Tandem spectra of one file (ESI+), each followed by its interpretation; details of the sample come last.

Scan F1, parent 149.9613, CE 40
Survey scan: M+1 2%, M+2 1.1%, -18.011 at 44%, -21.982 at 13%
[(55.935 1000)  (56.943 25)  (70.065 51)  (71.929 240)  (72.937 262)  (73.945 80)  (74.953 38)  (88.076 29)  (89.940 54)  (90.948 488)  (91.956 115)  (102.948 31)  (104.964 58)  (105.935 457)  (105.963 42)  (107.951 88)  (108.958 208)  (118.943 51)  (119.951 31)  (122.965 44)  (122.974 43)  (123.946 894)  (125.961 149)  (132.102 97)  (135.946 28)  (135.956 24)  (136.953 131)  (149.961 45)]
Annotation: Reads as inorganic or metal-containing ion. RT 3.5 min.

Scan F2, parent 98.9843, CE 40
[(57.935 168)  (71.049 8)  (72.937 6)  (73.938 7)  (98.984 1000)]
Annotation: Reads as inorganic or metal-containing ion. RT 3.5 min.

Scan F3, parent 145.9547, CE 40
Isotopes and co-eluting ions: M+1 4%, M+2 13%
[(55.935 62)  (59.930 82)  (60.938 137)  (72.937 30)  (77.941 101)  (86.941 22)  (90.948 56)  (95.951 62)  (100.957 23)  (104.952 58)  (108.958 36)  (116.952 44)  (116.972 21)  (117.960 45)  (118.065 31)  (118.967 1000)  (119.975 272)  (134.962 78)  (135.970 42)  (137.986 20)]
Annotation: Reads as inorganic or metal-containing ion. RT 3.5 min.

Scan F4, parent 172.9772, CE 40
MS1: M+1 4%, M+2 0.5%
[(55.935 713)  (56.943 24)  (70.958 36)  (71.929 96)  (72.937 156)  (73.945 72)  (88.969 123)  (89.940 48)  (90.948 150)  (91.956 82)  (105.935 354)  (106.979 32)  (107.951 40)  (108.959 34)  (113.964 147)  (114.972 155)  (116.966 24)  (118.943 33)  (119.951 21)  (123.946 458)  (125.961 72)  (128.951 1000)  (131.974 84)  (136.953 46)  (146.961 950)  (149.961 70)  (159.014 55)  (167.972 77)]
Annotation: Reads as inorganic or metal-containing ion. RT 3.5 min.

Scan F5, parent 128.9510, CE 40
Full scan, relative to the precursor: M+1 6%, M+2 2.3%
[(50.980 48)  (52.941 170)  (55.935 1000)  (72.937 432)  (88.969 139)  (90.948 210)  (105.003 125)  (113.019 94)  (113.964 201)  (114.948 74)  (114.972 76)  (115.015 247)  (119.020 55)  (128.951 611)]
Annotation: Reads as inorganic or metal-containing ion. RT 3.5 min.

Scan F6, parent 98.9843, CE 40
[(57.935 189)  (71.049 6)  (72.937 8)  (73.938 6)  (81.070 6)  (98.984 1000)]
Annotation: Reads as inorganic or metal-containing ion. RT 3.5 min.

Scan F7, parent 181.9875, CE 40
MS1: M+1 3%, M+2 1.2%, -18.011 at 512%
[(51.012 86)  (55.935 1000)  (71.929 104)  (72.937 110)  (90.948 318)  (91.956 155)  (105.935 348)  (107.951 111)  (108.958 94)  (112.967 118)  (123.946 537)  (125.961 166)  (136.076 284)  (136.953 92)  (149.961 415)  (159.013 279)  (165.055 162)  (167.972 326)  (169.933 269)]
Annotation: Reads as inorganic or metal-containing ion. RT 3.5 min.

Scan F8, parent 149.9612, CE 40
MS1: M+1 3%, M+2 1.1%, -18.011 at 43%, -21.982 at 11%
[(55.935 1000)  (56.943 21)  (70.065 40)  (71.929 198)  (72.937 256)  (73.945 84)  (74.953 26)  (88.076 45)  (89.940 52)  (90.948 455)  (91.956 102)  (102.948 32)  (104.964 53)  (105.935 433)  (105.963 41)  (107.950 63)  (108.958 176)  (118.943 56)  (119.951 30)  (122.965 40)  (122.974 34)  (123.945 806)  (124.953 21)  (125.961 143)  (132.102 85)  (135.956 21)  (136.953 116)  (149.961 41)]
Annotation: Reads as inorganic or metal-containing ion. RT 3.4 min.

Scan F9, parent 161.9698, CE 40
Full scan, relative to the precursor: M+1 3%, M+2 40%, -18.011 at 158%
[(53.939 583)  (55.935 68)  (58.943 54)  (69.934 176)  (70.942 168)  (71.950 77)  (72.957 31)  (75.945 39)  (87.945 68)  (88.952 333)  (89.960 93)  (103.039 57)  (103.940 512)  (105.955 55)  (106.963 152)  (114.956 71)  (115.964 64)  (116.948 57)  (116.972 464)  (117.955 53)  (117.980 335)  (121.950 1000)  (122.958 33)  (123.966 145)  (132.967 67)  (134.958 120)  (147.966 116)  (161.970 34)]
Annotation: Reads as inorganic or metal-containing ion. RT 3.5 min.

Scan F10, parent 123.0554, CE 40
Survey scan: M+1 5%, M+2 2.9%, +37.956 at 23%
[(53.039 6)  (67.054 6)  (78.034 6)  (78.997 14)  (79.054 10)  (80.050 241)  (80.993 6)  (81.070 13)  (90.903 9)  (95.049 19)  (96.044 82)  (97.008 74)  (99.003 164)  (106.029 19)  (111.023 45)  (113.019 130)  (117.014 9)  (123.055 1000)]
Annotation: [M+H]+ of C6H6N2O, probably Nicotinamide, NC(=O)c1cccnc1. RT 3.4 min.

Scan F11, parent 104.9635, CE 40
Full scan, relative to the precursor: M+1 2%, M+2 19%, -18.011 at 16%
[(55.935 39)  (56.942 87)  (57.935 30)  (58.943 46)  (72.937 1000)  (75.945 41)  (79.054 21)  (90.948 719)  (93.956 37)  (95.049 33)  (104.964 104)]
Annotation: Reads as inorganic or metal-containing ion. RT 3.5 min.

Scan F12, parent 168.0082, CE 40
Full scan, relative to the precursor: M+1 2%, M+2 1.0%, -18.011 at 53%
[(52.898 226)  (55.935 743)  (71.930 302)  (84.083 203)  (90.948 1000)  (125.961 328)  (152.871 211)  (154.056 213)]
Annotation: Reads as inorganic or metal-containing ion. RT 3.5 min.

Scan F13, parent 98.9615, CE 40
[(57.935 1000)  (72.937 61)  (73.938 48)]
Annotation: Reads as inorganic or metal-containing ion. The spectrum may be mixed. RT 3.5 min.

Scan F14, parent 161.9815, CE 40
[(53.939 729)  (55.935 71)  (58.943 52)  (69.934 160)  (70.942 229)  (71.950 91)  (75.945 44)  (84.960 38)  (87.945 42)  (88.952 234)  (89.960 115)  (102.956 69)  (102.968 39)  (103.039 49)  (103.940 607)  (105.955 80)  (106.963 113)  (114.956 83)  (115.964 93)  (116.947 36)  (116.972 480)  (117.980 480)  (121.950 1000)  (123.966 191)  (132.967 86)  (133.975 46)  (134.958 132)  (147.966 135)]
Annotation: Reads as inorganic or metal-containing ion. The spectrum may be mixed. RT 3.4 min.

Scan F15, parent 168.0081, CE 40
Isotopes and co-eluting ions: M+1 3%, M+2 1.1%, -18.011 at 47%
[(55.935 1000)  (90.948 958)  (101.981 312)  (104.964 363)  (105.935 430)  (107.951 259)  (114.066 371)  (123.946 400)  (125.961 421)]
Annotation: Reads as inorganic or metal-containing ion. RT 3.4 min.

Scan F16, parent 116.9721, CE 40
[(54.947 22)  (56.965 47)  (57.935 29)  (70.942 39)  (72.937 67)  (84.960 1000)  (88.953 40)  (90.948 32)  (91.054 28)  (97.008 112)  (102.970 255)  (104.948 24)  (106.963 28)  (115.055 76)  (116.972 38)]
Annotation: Reads as inorganic or metal-containing ion. The spectrum may be mixed. RT 3.5 min.

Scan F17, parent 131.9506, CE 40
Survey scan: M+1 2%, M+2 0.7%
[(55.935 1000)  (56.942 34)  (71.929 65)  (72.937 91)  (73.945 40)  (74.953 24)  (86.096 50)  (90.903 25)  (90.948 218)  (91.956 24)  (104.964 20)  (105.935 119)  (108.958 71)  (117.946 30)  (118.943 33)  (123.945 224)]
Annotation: Reads as inorganic or metal-containing ion. RT 3.5 min.

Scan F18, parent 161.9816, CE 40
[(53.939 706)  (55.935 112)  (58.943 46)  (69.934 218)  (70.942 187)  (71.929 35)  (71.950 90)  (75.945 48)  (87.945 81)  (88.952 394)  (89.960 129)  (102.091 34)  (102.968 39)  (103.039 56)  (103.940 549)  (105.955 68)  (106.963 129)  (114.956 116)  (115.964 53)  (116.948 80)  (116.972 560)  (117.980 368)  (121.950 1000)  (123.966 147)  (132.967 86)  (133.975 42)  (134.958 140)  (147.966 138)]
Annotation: Reads as inorganic or metal-containing ion. The spectrum may be mixed. RT 3.5 min.

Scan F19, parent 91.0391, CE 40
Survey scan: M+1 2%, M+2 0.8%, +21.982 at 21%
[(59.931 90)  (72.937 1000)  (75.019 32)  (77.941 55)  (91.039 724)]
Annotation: Ion C3H7O3+, likely [M+H]+ of C3H6O3; structure open. RT 3.5 min.

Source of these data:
Organism or sample type: Mus musculus
Instrument: Thermo Q Exactive HF hybrid Orbitrap
Genotype: wild type
Treatment: room temperature control 23 C
Time: 2 days
Material: brown adipose tissue
Method: positive mode, BEH C18
Project: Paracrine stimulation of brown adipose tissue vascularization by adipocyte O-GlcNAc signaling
